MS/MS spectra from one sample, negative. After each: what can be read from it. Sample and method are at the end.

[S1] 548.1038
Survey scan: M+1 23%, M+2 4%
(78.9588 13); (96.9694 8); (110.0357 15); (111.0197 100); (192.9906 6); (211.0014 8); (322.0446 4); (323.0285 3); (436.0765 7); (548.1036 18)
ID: [M-H]- of C18H24N5O13P; a weak lead is Nc1ccn(C2OC(COP(=O)(O)OC3C(CO)OC(n4ccc(=O)[nH]c4=O)C3O)C(O)C2O)c(=O)n1 or something close to it. Class: Pyrimidine nucleotides. Eluted at 259 s. Collision energy 35.
Ranked candidates for C18H24N5O13P [M-H]-: 0.34 Nc1ccn(C2OC(COP(=O)(O)OC3C(CO)OC(n4ccc(=O)[nH]c4=O)C3O)C(O)C2O)c(=O)n1 | 0.34 Nc1ccn(C2OC(CO)C(OP(=O)(O)OCC3OC(n4ccc(=O)[nH]c4=O)C(O)C3O)C2O)c(=O)n1 | 0.03 Nc1ccn(C2OC(COP(=O)(O)OC3C(O)C(CO)OC3n3ccc(=O)[nH]c3=O)C(O)C2O)c(=O)n1 | 0.29 something else
Annotated peaks: 548.1036 C18H23N5O13P- precursor | 436.0765 C14H19N3O11P- | 322.0446 C9H13N3O8P- | 192.9906 C5H6O6P- | 111.0197 C4H3N2O2- | 110.0357 C4H4N3O- | 96.9694 H2O4P- | 78.9588 O3P-

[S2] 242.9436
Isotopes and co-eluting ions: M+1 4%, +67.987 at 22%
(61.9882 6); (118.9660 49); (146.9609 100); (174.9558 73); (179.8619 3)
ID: Reads as inorganic or metal-containing ion. A better scan would help confirm this. Eluted at 260 s. Collision energy 35.

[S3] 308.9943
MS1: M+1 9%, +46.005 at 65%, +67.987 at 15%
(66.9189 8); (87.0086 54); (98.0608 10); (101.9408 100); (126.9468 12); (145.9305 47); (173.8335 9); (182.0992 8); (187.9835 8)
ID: Reads as inorganic or metal-containing ion. Eluted at 260 s. Collision energy 35.

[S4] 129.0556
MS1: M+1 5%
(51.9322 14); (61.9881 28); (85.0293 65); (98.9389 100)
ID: Best ion formula, uncertain: C6H9O3-. Much of the strong signal is not assigned to this ion. Eluted at 260 s. Collision energy 35.

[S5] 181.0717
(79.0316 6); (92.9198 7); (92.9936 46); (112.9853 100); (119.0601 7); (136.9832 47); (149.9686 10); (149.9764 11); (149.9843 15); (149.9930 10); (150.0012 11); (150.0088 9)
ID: Best ion formula, uncertain: C6H13O6-. A better scan would help confirm this. Much of the strong signal is not assigned to this ion. The spectrum may be mixed. Eluted at 260 s. Collision energy 35.

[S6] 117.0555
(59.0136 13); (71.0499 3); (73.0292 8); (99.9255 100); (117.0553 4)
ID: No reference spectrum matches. Formula: undetermined. The spectrum may be mixed. Eluted at 261 s. Collision energy 35.

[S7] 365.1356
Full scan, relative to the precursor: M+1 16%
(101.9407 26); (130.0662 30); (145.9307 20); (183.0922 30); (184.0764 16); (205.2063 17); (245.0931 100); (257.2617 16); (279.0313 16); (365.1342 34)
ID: [M-H]- of C17H22N2O7; a weak lead is Tryptophan 2-C-mannoside, NC(Cc1c(C2OC(CO)C(O)C(O)C2O)[nH]c2ccccc12)C(=O)O or something close to it. Eluted at 261 s. Collision energy 35.
Ranked candidates for C17H22N2O7 [M-H]-: 0.21 Tryptophan 2-C-mannoside, NC(Cc1c(C2OC(CO)C(O)C(O)C2O)[nH]c2ccccc12)C(=O)O | 0.08 O=C(O)C1Cc2c([nH]c3ccccc23)C(C(O)C(O)C(O)C(O)CO)N1 | 0.03 O=CC(NC(Cc1c[nH]c2ccccc12)C(=O)O)C(O)C(O)C(O)CO (in silico) | 0.68 something else
Annotated peaks: 365.1342 C17H21N2O7- precursor | 245.0931 C13H13N2O3- | 184.0764 C12H10NO- | 183.0922 C12H11N2- | 130.0662 C9H8N-

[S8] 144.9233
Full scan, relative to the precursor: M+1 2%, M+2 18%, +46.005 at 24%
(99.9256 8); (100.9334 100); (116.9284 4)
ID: Reads as inorganic or metal-containing ion. Eluted at 261 s. Collision energy 35.

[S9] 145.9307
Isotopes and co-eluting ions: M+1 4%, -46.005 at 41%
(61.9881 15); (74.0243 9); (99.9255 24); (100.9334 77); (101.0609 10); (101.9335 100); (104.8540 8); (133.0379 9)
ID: Reads as inorganic or metal-containing ion. Eluted at 261 s. Collision energy 35.

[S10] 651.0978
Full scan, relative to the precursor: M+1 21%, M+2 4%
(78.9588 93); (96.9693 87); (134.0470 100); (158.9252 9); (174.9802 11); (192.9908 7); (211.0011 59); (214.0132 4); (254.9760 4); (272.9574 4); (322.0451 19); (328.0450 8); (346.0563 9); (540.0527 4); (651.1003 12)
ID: Ion C19H25N8O14P2-, likely [M-H]- of C19H26N8O14P2; structure open. Class: Pyrimidine nucleotides. Eluted at 262 s. Collision energy 35.
Ranked candidates for C19H26N8O14P2 [M-H]-: 0.17 Nc1ccn(C2OC(COP(=O)(O)OC3C(CO)OC(n4cnc5c(N)ncnc54)C3O)C(OP(=O)(O)O)C2O)c(=O)n1 | 0.06 Nc1ccn(C2OC(COP(=O)(O)OC3C(COP(=O)(O)O)OC(n4cnc5c(N)ncnc54)C3O)C(O)C2O)c(=O)n1 | 0.05 Nc1ccn(C2OC(CO)C(OP(=O)(O)OCC3OC(n4cnc5c(N)ncnc54)C(O)C3OP(=O)(O)O)C2O)c(=O)n1 (in silico) | 0.04 Nc1ccn(C2OC(COP(=O)(O)OC3C(CO)OC(n4cnc5c(N)ncnc54)C3OP(=O)(O)O)C(O)C2O)c(=O)n1 | 0.68 something else
Annotated peaks: 651.1003 C19H25N8O14P2- precursor | 211.0011 C5H8O7P- | 192.9908 C5H6O6P- | 174.9802 C5H4O5P- | 134.0470 C5H4N5- | 96.9693 H2O4P- | 78.9588 O3P-

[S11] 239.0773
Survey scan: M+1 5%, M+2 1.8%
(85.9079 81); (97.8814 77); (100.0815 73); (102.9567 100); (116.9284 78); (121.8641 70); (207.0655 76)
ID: Best ion formula, uncertain: C8H15O8-. A better scan would help confirm this. Much of the strong signal is not assigned to this ion. Eluted at 262 s. Collision energy 35.

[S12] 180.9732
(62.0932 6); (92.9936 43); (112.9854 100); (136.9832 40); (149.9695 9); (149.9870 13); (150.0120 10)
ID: [M-H+HCOONa]- of C2HF3O2; best candidate, uncertain: Trifluoroacetic acid, O=C(O)C(F)(F)F. Another ion of the same compound would help confirm this. The spectrum may be mixed. Eluted at 262 s. Collision energy 35.
Annotated peaks: 136.9832 C2HF3NaO2- (loss of CO2) | 112.9854 C2F3O2- (loss of CHNaO2)

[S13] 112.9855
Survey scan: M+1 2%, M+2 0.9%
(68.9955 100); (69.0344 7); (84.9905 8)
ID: Likely Trifluoroacetic acid, O=C(O)C(F)(F)F (C2HF3O2, [M-H]-). Class: Carboxylic acids and derivatives. Eluted at 263 s. Collision energy 35.
Ranked candidates for C2HF3O2 [M-H]-: 0.81 Trifluoroacetic acid, O=C(O)C(F)(F)F | 0.19 something else
Annotated peaks: 84.9905 CF3O- (loss of CO) | 68.9955 CF3- (loss of CO2)

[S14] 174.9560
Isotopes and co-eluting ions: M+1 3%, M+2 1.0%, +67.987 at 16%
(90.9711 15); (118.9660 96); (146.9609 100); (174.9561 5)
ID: Probably not a sample metabolite as such: calcium adduct ion, CaC3H3O6-. Eluted at 263 s. Collision energy 35.

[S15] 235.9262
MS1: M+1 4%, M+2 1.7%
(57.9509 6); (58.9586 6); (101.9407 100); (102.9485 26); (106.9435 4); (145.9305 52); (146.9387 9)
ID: Reads as inorganic or metal-containing ion. Eluted at 263 s. Collision energy 35.

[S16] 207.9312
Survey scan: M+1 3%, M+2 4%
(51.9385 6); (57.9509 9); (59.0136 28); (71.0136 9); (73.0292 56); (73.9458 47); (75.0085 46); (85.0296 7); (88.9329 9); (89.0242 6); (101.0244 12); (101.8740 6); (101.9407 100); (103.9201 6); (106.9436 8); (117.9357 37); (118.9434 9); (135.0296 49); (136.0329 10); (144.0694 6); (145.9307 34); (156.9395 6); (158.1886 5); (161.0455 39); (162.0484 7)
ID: Probably not a sample metabolite as such: iron adduct ion, FeC3H4O7-. Eluted at 263 s. Collision energy 35.

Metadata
Species: Homo sapiens
Instrument: Thermo Fusion Tribrid Orbitrap
Preparation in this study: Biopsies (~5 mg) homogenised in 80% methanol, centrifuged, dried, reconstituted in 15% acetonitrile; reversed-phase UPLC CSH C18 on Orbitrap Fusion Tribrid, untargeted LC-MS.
Study design: The study examines how faecal microbiota transplantation combined with an anti-inflammatory diet changes the mucosal metabolome in ulcerative colitis. Recto-sigmoidal biopsies were taken from non-IBD controls and from patients before and after 7 weekly FMT-AID sessions.
Clinical group: ulcerative colitis
Material: colon biopsy
Treatment: before FMT-AID
Sample metadata: chromatography: Reversed phase; ACQUITY UPLC CSH C18 (100 x 1 mm, 1.7 um)
Project: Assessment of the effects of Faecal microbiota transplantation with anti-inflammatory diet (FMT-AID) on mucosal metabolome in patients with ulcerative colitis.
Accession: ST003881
